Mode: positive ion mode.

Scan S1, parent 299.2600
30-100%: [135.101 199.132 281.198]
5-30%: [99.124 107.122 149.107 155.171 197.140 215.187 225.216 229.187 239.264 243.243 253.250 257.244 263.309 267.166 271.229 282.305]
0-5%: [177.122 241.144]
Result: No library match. Formula: undetermined. Neutral losses: C2H4 to 271.229. Retention time: 13.6 min.

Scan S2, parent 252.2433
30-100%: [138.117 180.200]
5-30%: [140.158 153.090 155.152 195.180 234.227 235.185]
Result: Composition C15H30N3+; not identified further. A better scan would help confirm this. Some main peaks are unassigned, so the spectrum may be mixed. Retention time: 13.3 min.

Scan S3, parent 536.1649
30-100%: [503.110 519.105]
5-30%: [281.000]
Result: Likely siloxane background ion. A better scan would help confirm this. Retention time: 13.7 min.

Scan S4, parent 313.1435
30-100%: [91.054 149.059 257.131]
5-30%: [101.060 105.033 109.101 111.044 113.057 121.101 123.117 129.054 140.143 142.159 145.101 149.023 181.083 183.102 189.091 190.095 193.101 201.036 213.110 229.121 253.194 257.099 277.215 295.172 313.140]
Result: Fragment formulas: 149.059 C9H9O2+, 149.023 C8H5O3+, 91.054 C7H7+. Ion C19H21O4+, likely [M+H]+ of C19H20O4; structure open. Retention time: 13.6 min.

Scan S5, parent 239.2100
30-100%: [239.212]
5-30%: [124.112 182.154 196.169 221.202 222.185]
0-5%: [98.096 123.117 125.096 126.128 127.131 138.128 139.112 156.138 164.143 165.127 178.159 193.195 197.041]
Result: Peaks explained: 222.185 C14H24NO+, 221.202 C14H25N2+, 196.169 C12H22NO+, 182.154 C11H20NO+, 164.143 C11H18N+, 124.112 C8H14N+. Ion C14H27N2O+, likely [M+H]+ of C14H26N2O; structure open. Retention time: 13.8 min.

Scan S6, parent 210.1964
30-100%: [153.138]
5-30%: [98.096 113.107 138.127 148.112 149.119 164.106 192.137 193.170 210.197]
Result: Assigned ions: 193.170 C12H21N2+, 153.138 C9H17N2+, 138.127 C9H16N+, 98.096 C6H12N+. Ion C12H24N3+, likely [M+H]+ of C12H23N3; structure open. Retention time: 13.8 min.

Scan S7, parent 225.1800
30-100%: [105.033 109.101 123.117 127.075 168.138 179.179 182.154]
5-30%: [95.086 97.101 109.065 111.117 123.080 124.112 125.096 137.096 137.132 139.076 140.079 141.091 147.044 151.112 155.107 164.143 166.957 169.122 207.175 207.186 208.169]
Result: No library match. Formula: undetermined. Retention time: 13.2 min.

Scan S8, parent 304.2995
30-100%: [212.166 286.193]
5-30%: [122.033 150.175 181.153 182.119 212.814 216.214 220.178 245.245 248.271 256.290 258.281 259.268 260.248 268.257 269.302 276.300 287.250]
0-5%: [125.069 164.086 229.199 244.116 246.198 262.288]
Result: Ion formula probably C21H38N+. Retention time: 13.8 min.

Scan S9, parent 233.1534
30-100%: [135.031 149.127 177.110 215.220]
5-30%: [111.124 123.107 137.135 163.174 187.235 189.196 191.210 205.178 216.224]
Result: Composition C15H21O2+; not identified further. A better scan would help confirm this. Some main peaks are unassigned, so the spectrum may be mixed. Retention time: 13.2 min.

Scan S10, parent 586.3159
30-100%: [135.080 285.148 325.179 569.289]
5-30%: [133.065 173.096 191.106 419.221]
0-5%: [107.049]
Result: Main product ions: 569.289 C36H41O6+, 325.179 C21H25O3+, 285.148 C18H21O3+, 135.080 C9H11O+. [M+NH4]+ of C36H40O6; a weak lead is CC(C)(c1ccc(O)cc1)c1ccc(OCC(O)COc2ccc(C(C)(C)c3ccc(OCC4CO4)cc3)cc2)cc1 or something close to it. Likely class: Benzene and substituted derivatives. Retention time: 13.7 min.
Candidates for C36H40O6 [M+NH4]+, with the chance of each: 39% CC(C)(c1ccc(O)cc1)c1ccc(OCC(O)COc2ccc(C(C)(C)c3ccc(OCC4CO4)cc3)cc2)cc1; 32% CC1(C)c2ccc(cc2)OCC(O)COc2ccc(cc2)C(C)(C)c2ccc(cc2)OCC(O)COc2ccc1cc2; 29% not listed

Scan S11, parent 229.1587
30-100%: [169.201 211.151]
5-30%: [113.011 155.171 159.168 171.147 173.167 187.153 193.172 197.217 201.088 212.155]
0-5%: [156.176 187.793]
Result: Ion formula probably C16H21O+. This ion alone may not settle the call. Some main peaks are unassigned, so the spectrum may be mixed. Retention time: 13.2 min.

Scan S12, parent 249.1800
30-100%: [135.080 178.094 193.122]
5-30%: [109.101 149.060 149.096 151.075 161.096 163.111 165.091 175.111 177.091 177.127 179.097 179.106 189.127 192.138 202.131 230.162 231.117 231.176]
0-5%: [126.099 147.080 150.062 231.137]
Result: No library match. Formula: undetermined. Retention time: 13.4 min.

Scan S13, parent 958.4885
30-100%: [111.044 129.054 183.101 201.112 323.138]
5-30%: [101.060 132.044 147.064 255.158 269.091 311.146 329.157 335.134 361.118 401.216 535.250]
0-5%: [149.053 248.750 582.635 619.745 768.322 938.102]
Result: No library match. Formula: undetermined. By mass alone: 129.054 C6H9O3+, 111.044 C6H7O2+, 101.060 C5H9O2+. Retention time: 13.2 min.

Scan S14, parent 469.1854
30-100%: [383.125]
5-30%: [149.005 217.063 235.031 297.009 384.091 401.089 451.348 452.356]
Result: Ion formula probably C26H29O8+. This ion alone may not settle the call. Retention time: 13.1 min.

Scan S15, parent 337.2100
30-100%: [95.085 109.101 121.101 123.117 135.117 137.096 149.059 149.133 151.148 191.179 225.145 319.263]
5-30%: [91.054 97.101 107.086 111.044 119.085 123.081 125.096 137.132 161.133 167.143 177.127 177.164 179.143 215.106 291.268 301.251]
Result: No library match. Formula: undetermined. By mass alone: 151.148 C11H19+, 149.133 C11H17+, 123.117 C9H15+, 109.101 C8H13+, 95.085 C7H11+. Retention time: 13.7 min.

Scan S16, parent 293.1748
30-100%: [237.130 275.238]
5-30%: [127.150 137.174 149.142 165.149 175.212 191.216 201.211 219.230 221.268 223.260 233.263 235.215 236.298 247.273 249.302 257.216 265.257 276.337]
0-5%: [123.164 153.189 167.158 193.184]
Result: Composition C17H25O4+; not identified further. A better scan would help confirm this. Some main peaks are unassigned, so the spectrum may be mixed. Retention time: 13.5 min.

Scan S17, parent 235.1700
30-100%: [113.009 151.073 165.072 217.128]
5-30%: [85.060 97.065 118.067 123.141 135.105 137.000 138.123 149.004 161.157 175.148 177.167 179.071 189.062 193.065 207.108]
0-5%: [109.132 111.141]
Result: Ion formula probably C15H23O2+. A better scan would help confirm this. Some main peaks are unassigned, so the spectrum may be mixed. Retention time: 13.4 min.

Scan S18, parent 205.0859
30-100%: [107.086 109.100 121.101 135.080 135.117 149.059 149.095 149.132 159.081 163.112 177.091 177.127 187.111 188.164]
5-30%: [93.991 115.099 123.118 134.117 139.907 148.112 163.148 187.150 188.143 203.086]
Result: Assigned ions: 177.091 C11H13O2+, 149.059 C9H9O2+, 135.080 C9H11O+, 121.101 C9H13+. Ion formula probably C12H13O3+. Retention time: 13.4 min.

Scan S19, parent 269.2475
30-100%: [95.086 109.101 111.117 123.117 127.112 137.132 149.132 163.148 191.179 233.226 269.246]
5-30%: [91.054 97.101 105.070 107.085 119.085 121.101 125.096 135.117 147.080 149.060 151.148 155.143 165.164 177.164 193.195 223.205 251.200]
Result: Assigned ions: 123.117 C9H15+, 109.101 C8H13+. Ion C17H33O2+, likely [M+H]+ of C17H32O2; structure open. Retention time: 13.7 min.

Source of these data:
Organism: Homo sapiens
Instrument: LTQ Orbitrap Velos
Material: primary human airway epithelial cells
Time: 0 h
Treatment: icMERS-CoV infection
Method: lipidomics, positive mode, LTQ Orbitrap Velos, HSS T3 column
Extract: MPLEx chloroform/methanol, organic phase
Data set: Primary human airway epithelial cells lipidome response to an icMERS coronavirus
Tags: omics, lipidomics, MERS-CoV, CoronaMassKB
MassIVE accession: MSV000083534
